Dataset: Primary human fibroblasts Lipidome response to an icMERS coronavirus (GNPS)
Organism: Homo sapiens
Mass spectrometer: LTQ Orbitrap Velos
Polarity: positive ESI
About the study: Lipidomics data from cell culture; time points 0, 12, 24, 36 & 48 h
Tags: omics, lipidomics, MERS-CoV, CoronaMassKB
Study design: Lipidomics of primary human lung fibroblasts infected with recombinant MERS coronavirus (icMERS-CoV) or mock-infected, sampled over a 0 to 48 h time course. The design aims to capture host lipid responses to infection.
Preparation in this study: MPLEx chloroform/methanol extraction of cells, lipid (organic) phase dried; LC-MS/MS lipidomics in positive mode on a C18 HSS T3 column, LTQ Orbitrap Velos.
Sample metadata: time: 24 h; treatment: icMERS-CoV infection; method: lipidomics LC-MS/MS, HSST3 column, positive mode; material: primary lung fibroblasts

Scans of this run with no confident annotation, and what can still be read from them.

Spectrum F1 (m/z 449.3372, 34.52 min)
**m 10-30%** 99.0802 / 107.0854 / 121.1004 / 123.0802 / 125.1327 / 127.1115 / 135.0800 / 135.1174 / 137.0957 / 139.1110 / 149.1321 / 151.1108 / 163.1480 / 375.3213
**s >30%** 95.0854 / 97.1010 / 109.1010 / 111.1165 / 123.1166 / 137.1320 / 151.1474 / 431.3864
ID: Tentative formulas, best first: C26H45N2O4+ 0.58. Top candidate: [M+H]+ of C26H44N2O4. If C26H45N2O4+: assigned ions: 163.1480 C12H19+, 151.1474 C11H19+, 151.1108 C10H15O+, 149.1321 C11H17+, 139.1110 C9H15O+, 137.1320 C10H17+, 137.0957 C9H13O+, 135.1174 C10H15+, 135.0800 C9H11O+, 127.1115 C8H15O+, 125.1327 C9H17+, 123.1166 C9H15+, 123.0802 C8H11O+, 121.1004 C9H13+, 111.1165 C8H15+, 109.1010 C8H13+, 107.0854 C8H11+, 99.0802 C6H11O+, 97.1010 C7H13+, 95.0854 C7H11+. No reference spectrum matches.

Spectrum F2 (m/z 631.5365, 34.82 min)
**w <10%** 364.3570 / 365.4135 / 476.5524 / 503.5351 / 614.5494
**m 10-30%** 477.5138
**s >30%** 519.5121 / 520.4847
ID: Reads as inorganic or metal-containing ion. Confidence 0.65.

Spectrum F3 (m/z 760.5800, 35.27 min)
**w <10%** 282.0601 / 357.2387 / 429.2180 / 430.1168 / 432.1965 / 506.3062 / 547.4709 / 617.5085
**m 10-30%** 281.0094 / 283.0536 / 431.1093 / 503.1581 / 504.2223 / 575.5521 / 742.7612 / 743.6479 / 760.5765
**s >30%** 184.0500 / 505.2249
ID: Tentative composition C42H83NO8P+. This scan alone may not settle the call.

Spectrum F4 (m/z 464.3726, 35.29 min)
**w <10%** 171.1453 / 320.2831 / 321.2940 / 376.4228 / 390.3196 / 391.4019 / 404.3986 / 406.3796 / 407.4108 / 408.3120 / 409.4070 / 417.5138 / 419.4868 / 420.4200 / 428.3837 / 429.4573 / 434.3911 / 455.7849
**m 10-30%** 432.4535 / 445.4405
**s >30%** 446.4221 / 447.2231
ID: Tentative composition C28H50NO4+. This scan alone may not settle the call. Some main peaks are unassigned, so the spectrum may be mixed.

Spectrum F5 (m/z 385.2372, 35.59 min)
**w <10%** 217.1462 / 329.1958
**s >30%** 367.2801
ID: Composition C24H33O4+; not identified further. This scan alone may not settle the call. Some main peaks are unassigned, so the spectrum may be mixed.

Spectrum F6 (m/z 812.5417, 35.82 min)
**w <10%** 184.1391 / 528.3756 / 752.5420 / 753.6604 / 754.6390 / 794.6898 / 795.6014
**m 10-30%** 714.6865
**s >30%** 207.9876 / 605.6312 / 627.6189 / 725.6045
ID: Tentative composition C44H79NO10P+. Some main peaks are unassigned, so the spectrum may be mixed.

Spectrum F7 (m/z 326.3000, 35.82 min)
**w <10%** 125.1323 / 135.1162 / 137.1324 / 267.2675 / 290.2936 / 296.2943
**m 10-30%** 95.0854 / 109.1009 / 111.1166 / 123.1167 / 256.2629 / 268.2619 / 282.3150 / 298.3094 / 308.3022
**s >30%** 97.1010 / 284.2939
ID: Low-mass fragments fit 125.1323 C9H17+, 123.1167 C9H15+, 111.1166 C8H15+, 109.1009 C8H13+, 97.1010 C7H13+, 95.0854 C7H11+. No confident formula. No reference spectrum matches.

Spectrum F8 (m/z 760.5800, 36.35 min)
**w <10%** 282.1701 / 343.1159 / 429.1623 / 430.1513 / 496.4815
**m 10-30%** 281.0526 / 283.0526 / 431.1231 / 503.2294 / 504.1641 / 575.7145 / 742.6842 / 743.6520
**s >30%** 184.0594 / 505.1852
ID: Tentative composition C42H83NO8P+. This scan alone may not settle the call.

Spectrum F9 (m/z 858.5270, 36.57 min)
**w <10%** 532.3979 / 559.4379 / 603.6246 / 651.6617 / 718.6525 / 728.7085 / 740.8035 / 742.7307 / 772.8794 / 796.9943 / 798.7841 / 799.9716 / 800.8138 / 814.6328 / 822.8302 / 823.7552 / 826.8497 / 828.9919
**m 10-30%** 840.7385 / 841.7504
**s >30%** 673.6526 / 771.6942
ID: Tentative composition C46H78NNaO10P+. This scan alone may not settle the call. Some main peaks are unassigned, so the spectrum may be mixed.

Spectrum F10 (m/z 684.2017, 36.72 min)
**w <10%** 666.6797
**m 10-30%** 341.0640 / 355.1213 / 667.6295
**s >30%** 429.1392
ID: Reads as siloxane background ion. This scan alone may not settle the call. Confidence 0.93.

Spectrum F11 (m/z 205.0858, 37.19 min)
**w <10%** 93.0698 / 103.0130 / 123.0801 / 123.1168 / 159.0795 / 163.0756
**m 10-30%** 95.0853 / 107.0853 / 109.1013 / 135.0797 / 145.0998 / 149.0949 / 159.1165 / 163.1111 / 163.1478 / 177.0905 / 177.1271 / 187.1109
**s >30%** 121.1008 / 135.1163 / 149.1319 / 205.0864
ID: Composition C12H13O3+; not identified further. This scan alone may not settle the call.

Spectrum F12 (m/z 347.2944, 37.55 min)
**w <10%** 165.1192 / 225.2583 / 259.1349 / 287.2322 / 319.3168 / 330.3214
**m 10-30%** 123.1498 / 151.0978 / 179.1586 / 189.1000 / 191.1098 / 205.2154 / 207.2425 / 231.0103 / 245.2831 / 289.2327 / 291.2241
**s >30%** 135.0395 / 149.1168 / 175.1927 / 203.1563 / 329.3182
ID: Composition C23H39O2+; not identified further. This scan alone may not settle the call. Some main peaks are unassigned, so the spectrum may be mixed.

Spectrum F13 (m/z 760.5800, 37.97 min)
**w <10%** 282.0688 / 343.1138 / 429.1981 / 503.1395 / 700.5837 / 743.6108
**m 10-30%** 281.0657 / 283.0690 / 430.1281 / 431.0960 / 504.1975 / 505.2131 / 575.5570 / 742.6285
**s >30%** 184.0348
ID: Tentative composition C42H83NO8P+. This scan alone may not settle the call.

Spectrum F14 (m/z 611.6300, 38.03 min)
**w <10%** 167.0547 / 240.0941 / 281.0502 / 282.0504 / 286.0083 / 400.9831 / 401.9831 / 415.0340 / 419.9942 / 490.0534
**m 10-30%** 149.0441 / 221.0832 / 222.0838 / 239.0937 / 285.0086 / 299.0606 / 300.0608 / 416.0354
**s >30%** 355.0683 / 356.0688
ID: Reads as siloxane background ion. Confidence 0.95.

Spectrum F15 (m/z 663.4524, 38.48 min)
**m 10-30%** 383.1395 [C22H24O4P+] / 551.3264 [C34H48O4P+]
**s >30%** 439.2021 [C26H32O4P+] / 495.2643 [C30H40O4P+]
ID: Likely Tris(2,4-di-tert-butylphenyl)phosphate, CC(C)(C)c1ccc(OP(=O)(Oc2ccc(C(C)(C)C)cc2C(C)(C)C)Oc2ccc(C(C)(C)C)cc2C(C)(C)C)c(C(C)(C)C)c1 or a close isomer (C42H63O4P, [M+H]+). Class: Organic phosphoric acids and derivatives. Confidence 0.83.
Structure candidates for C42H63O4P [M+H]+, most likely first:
- Tris(2,4-di-tert-butylphenyl)phosphate, CC(C)(C)c1ccc(OP(=O)(Oc2ccc(C(C)(C)C)cc2C(C)(C)C)Oc2ccc(C(C)(C)C)cc2C(C)(C)C)c(C(C)(C)C)c1: 43%
- tris(3,5-ditert-butylphenyl) phosphate, CC(C)(C)c1cc(OP(=O)(Oc2cc(C(C)(C)C)cc(C(C)(C)C)c2)Oc2cc(C(C)(C)C)cc(C(C)(C)C)c2)cc(C(C)(C)C)c1: 3%
- none of these: 54%

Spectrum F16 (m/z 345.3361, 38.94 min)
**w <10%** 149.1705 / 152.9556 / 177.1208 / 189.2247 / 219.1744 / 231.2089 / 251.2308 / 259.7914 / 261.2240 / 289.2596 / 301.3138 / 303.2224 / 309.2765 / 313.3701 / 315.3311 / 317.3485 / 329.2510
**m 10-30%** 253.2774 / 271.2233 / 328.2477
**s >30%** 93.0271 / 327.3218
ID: Tentative composition C21H45O3+.

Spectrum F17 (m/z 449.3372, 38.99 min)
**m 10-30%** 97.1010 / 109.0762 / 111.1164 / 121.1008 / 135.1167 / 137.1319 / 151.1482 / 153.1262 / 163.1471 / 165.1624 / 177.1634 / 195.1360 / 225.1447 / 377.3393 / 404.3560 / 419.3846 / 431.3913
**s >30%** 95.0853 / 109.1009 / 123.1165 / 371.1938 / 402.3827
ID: Low-mass fragments fit 163.1471 C12H19+, 151.1482 C11H19+, 137.1319 C10H17+, 135.1167 C10H15+, 123.1165 C9H15+, 121.1008 C9H13+, 111.1164 C8H15+, 109.1009 C8H13+, 109.0762 C6H9N2+, 97.1010 C7H13+, 95.0853 C7H11+. No confident formula. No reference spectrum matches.

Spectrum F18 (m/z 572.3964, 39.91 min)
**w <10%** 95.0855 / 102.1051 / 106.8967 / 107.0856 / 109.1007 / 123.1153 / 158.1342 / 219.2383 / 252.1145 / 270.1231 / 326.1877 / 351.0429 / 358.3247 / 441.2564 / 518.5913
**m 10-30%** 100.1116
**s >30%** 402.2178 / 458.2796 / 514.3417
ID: Low-mass fragments fit 100.1116 C6H14N+, 95.0855 C7H11+. No confident formula. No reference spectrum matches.

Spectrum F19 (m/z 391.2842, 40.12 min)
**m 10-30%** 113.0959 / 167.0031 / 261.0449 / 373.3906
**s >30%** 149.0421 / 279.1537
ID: Tentative composition C24H39O4+. Some main peaks are unassigned, so the spectrum may be mixed.

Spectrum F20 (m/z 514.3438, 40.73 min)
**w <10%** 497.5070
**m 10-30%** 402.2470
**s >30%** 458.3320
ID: Tentative composition C31H49NO3P+. This ion alone may not settle the call. Confidence 0.68.

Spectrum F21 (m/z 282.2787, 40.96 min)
**w <10%** 95.0853 [C7H11+] / 100.0755 [C5H10NO+] / 109.1009 [C8H13+] / 111.0802 [C7H11O+] / 111.1165 [C8H15+] / 121.1008 [C9H13+] / 123.1165 [C9H15+] / 125.0957 [C8H13O+] / 128.1066 [C7H14NO+] / 135.1164 [C10H15+] / 139.1113 [C9H15O+] / 142.1222 [C8H16NO+] / 149.1320 [C11H17+] / 156.1377 [C9H18NO+] / 163.1476 / 177.1632 / 184.1688 [C11H22NO+ loss of C7H14]
**m 10-30%** 97.1010 [C7H13+] / 114.0911 [C6H12NO+] / 247.2411 [C18H31+ loss of H2O + NH3] / 265.2517 [C18H33O+ loss of NH3]
**s >30%** 282.2784 [precursor]
ID: Tentatively the lipid FA 18:1 amide (C18H35NO, [M+H]+). Confidence 0.61.

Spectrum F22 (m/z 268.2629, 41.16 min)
**w <10%** 95.0853 [C7H11+] / 100.0754 [C5H10NO+] / 100.1117 [C6H14N+] / 109.1008 [C8H13+] / 111.0800 [C7H11O+] / 111.1164 [C8H15+] / 121.1009 [C9H13+] / 123.1165 [C9H15+] / 125.0958 [C8H13O+] / 128.1066 [C7H14NO+] / 137.1319 [C10H17+] / 139.1112 [C9H15O+] / 142.1220 [C8H16NO+] / 163.1474 / 177.1628
**m 10-30%** 97.1010 [C7H13+] / 114.0909 [C6H12NO+] / 135.1163 [C10H15+] / 149.1319 / 233.2253 [C17H29+ loss of H2O + NH3] / 251.2359 [C17H31O+ loss of NH3]
**s >30%** 268.2623 [precursor]
ID: Likely the lipid FA 17:1 amide (C17H33NO, [M+H]+). Confidence 0.81.
